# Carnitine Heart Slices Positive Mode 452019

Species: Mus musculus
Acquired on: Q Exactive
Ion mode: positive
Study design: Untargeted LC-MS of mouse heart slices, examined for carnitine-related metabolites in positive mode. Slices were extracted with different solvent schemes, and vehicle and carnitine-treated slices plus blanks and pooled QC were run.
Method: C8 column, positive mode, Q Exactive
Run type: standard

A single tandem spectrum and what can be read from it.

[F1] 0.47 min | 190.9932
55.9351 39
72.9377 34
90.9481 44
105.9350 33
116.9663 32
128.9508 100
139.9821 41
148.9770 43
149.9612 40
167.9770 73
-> Likely inorganic or metal-containing ion. Estimated probability 0.80.
